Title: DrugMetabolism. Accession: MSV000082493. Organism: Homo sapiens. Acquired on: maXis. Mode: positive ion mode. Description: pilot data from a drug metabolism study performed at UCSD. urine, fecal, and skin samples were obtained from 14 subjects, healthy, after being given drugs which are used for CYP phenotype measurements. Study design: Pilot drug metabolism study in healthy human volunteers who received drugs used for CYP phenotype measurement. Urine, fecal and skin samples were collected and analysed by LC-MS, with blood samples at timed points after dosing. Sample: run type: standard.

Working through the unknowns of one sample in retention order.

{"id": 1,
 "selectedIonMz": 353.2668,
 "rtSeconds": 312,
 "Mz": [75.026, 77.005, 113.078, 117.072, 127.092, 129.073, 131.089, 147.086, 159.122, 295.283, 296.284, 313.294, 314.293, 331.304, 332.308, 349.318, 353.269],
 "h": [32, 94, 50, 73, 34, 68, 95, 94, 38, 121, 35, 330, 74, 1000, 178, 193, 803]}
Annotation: Best ion formula, uncertain: C19H38NaO4+. This ion alone may not settle the call. Much of the strong signal is not assigned to this ion.

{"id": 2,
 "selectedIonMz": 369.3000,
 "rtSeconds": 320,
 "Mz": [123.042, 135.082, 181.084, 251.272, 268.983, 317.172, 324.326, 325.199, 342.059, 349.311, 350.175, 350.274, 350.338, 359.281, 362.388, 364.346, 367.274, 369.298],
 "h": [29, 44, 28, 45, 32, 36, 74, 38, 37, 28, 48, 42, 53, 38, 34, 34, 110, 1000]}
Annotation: Best ion formula, uncertain: C20H42NaO4+. This ion alone may not settle the call.

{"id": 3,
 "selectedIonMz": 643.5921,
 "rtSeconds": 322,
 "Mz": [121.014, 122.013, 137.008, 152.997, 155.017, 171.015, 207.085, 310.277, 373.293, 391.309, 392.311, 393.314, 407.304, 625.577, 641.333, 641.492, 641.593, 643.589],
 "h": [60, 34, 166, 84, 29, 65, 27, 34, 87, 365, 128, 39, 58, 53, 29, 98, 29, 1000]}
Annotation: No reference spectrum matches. No formula scored well. Losses from the precursor: H2O to 625.577.

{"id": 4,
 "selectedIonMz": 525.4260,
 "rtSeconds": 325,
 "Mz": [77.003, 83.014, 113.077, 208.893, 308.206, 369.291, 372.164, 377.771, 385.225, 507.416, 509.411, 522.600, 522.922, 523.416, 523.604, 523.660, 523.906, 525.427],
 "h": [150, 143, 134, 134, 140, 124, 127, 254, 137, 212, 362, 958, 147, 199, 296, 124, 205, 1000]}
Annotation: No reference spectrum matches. No formula scored well. Losses from the precursor: H2O to 507.416. Fragments with one fitting formula: 83.014 C4H3O2+.

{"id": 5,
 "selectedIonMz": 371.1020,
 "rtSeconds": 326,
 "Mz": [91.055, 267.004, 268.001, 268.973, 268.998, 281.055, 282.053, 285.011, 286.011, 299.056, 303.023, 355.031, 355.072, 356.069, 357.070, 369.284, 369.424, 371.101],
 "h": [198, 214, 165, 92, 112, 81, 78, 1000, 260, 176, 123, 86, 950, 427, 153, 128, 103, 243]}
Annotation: Likely siloxane background ion.

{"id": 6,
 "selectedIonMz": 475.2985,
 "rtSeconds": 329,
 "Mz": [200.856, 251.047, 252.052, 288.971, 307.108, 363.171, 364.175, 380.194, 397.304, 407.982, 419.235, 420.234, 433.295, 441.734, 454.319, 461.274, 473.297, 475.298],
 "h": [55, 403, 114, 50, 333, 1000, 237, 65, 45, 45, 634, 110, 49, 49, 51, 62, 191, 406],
 "assignment": ["", "", "", "", "C16H20O4P+", "C20H28O4P+", "", "", "", "", "C24H36O4P+", "", "", "", "", "", "", "C28H44O4P+ (precursor)"]}
Annotation: Tentatively bis(2,4-ditert-butylphenyl) hydrogen phosphate, CC(C)(C)c1ccc(OP(=O)(O)Oc2ccc(C(C)(C)C)cc2C(C)(C)C)c(C(C)(C)C)c1 (C28H43O4P, [M+H]+).
Chance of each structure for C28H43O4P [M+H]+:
bis(2,4-ditert-butylphenyl) hydrogen phosphate, CC(C)(C)c1ccc(OP(=O)(O)Oc2ccc(C(C)(C)C)cc2C(C)(C)C)c(C(C)(C)C)c1 (0.53)
bis(3,5-ditert-butylphenyl) hydrogen phosphate, CC(C)(C)c1cc(OP(=O)(O)Oc2cc(C(C)(C)C)cc(C(C)(C)C)c2)cc(C(C)(C)C)c1 (0.04)
something else (0.43)

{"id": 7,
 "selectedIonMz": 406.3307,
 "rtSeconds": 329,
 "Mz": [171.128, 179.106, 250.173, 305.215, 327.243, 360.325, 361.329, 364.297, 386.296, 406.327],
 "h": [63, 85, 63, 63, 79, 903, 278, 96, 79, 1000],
 "assignment": ["", "C11H15O2+", "", "", "", "C24H42NO+", "", "", "", "C25H44NO3+ (precursor)"]}
Annotation: Best ion formula, uncertain: C25H44NO3+. A better scan would help confirm this.

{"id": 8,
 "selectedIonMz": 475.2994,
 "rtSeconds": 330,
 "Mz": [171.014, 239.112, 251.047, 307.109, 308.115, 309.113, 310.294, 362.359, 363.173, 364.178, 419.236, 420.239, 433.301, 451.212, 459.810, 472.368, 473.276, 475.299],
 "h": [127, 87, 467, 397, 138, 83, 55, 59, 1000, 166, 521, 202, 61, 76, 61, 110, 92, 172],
 "assignment": ["", "", "", "C16H20O4P+", "", "", "", "", "C20H28O4P+", "", "C24H36O4P+", "", "", "", "", "", "", "C28H44O4P+ (precursor)"]}
Annotation: Tentatively bis(2,4-ditert-butylphenyl) hydrogen phosphate, CC(C)(C)c1ccc(OP(=O)(O)Oc2ccc(C(C)(C)C)cc2C(C)(C)C)c(C(C)(C)C)c1 (C28H43O4P, [M+H]+).
Chance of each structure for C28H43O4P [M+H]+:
bis(2,4-ditert-butylphenyl) hydrogen phosphate, CC(C)(C)c1ccc(OP(=O)(O)Oc2ccc(C(C)(C)C)cc2C(C)(C)C)c(C(C)(C)C)c1 (0.55)
bis(3,5-ditert-butylphenyl) hydrogen phosphate, CC(C)(C)c1cc(OP(=O)(O)Oc2cc(C(C)(C)C)cc(C(C)(C)C)c2)cc(C(C)(C)C)c1 (0.04)
something else (0.41)

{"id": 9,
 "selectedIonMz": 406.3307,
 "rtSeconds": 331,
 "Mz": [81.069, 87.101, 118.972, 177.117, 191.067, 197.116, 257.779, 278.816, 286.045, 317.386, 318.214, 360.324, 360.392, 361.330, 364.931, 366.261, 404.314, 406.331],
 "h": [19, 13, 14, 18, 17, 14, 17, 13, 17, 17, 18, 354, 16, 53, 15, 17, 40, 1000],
 "assignment": ["", "", "", "", "", "", "", "", "", "", "", "C22H43NNaO+", "", "", "", "", "", "C23H45NNaO3+ (precursor)"]}
Annotation: Best ion formula, uncertain: C23H45NNaO3+. This ion alone may not settle the call.

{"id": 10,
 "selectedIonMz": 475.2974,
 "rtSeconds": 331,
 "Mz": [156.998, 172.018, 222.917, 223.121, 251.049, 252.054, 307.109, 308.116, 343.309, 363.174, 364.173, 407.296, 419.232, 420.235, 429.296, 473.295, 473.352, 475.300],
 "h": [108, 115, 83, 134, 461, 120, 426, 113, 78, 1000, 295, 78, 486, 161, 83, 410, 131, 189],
 "assignment": ["", "", "", "", "", "", "C16H20O4P+", "", "", "C20H28O4P+", "", "", "C24H36O4P+", "", "", "", "", "C28H44O4P+ (precursor)"]}
Annotation: Tentatively bis(2,4-ditert-butylphenyl) hydrogen phosphate, CC(C)(C)c1ccc(OP(=O)(O)Oc2ccc(C(C)(C)C)cc2C(C)(C)C)c(C(C)(C)C)c1 (C28H43O4P, [M+H]+). A better scan would help confirm this.
Chance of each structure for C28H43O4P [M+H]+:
bis(2,4-ditert-butylphenyl) hydrogen phosphate, CC(C)(C)c1ccc(OP(=O)(O)Oc2ccc(C(C)(C)C)cc2C(C)(C)C)c(C(C)(C)C)c1 (0.53)
bis(3,5-ditert-butylphenyl) hydrogen phosphate, CC(C)(C)c1cc(OP(=O)(O)Oc2cc(C(C)(C)C)cc(C(C)(C)C)c2)cc(C(C)(C)C)c1 (0.03)
something else (0.44)

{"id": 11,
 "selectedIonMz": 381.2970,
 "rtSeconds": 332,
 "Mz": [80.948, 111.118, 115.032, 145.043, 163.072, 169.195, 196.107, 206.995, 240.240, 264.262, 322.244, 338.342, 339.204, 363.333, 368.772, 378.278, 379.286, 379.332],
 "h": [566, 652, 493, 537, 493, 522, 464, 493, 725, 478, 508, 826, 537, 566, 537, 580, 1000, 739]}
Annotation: Composition C21H42NaO4+; not identified further. This ion alone may not settle the call.

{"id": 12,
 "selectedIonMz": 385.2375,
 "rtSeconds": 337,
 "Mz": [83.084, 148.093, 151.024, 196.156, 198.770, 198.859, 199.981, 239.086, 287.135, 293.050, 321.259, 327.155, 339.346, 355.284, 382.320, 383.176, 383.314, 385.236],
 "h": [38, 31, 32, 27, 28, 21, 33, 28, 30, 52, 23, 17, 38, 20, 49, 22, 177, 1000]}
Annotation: Composition C22H34NaO4+; not identified further. This ion alone may not settle the call.

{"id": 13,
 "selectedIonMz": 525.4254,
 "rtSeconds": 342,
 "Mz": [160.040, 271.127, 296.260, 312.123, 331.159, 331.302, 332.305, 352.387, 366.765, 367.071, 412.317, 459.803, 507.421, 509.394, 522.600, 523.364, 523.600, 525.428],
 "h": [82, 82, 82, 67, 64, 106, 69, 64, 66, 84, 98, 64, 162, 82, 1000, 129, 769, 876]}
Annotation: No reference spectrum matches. No formula scored well.

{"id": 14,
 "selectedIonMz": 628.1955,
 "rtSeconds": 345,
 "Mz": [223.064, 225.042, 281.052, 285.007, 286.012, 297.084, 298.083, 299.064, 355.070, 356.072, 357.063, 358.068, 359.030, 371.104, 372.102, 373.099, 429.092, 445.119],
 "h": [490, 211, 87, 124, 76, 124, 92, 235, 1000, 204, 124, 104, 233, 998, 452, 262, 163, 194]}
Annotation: Likely siloxane background ion.

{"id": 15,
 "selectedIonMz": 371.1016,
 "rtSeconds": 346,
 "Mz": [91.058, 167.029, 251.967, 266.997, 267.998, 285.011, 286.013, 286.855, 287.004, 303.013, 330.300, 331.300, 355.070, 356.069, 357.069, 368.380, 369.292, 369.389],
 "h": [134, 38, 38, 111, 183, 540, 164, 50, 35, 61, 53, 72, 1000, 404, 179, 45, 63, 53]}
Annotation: Likely siloxane background ion.

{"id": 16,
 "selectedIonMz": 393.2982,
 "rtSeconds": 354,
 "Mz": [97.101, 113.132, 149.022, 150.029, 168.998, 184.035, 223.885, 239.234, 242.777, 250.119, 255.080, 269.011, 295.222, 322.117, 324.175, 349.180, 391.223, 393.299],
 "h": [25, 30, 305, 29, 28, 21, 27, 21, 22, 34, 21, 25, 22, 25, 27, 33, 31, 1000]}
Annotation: Best ion formula, uncertain: C22H42NaO4+. A better scan would help confirm this.

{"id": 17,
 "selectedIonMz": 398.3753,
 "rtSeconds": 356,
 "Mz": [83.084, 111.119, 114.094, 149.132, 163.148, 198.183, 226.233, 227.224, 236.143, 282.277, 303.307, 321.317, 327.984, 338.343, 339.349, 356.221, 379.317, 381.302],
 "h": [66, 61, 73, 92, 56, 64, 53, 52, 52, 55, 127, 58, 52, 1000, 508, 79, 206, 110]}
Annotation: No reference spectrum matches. Ranked ion formulas (unconfirmed): C23H48N3O2+, score 0.15. Fragments with one fitting formula: 163.148 C12H19+, 83.084 C6H11+.

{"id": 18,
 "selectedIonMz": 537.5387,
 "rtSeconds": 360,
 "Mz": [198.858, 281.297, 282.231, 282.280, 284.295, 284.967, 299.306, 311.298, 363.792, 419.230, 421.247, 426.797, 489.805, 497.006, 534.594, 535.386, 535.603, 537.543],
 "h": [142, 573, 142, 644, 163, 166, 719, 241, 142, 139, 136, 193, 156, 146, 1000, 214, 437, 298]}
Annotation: Composition C34H69N2O2+; not identified further. A better scan would help confirm this.

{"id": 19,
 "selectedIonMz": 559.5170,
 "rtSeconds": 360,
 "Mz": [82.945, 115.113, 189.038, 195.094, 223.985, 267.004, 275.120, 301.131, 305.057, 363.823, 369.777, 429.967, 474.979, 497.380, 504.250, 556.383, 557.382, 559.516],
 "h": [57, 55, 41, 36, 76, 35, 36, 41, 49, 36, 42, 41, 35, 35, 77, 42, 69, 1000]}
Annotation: Best ion formula, uncertain: C34H68N2NaO2+. This ion alone may not settle the call.

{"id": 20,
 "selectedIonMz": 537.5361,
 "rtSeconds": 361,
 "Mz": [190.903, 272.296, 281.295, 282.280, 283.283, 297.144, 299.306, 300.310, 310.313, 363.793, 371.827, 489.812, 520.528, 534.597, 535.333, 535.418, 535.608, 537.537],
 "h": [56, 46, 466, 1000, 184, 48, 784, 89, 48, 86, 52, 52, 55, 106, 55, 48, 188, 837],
 "assignment": ["", "C17H38NO+", "C18H37N2+", "C18H36NO+", "", "", "C18H39N2O+", "", "", "", "", "", "", "", "", "", "", "C34H69N2O2+ (precursor)"]}
Annotation: Best ion formula, uncertain: C34H69N2O2+. Likely class: Fatty Acyls.
Chance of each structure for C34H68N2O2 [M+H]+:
N-[2-(hexadecanoylamino)ethyl]hexadecanamide, CCCCCCCCCCCCCCCC(=O)NCCNC(=O)CCCCCCCCCCCCCCC (0.23)
something else (0.77)

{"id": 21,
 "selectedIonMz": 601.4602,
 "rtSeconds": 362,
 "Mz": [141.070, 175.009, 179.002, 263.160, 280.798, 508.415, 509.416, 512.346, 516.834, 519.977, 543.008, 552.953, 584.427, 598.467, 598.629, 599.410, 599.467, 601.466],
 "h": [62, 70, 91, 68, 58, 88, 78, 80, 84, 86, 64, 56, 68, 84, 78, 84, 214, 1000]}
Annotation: Best ion formula, uncertain: C32H66NaO8+. This ion alone may not settle the call.

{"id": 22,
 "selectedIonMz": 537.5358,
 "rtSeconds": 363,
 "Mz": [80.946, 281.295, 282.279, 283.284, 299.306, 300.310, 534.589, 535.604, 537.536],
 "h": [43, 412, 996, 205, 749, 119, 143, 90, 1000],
 "assignment": ["", "C18H37N2+", "C18H36NO+", "", "C18H39N2O+", "", "", "", "C34H69N2O2+ (precursor)"]}
Annotation: [M+H]+ of C34H68N2O2; a weak lead is N-[2-(hexadecanoylamino)ethyl]hexadecanamide, CCCCCCCCCCCCCCCC(=O)NCCNC(=O)CCCCCCCCCCCCCCC or something close to it. Likely class: Fatty Acyls.
Chance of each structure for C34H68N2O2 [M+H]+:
N-[2-(hexadecanoylamino)ethyl]hexadecanamide, CCCCCCCCCCCCCCCC(=O)NCCNC(=O)CCCCCCCCCCCCCCC (0.65)
something else (0.35)

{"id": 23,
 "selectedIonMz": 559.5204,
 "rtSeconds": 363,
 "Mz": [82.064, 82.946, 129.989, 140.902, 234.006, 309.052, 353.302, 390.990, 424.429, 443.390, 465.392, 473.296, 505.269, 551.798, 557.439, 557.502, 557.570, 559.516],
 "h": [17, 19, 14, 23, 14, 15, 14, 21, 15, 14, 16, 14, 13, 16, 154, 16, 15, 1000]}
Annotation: Composition C34H68N2NaO2+; not identified further. This ion alone may not settle the call.

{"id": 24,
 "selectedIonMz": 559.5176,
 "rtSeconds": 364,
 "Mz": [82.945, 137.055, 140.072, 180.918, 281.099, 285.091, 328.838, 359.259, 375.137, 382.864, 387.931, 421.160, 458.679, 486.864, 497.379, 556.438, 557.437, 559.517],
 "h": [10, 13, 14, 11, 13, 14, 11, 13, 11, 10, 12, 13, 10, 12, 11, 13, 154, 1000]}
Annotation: Best ion formula, uncertain: C34H68N2NaO2+. This ion alone may not settle the call.

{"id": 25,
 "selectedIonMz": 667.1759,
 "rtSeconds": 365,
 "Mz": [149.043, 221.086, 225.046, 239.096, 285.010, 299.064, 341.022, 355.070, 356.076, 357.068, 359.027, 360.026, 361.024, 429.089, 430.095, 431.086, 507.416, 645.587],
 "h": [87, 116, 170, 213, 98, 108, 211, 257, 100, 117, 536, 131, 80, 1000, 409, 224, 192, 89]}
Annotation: Likely siloxane background ion.
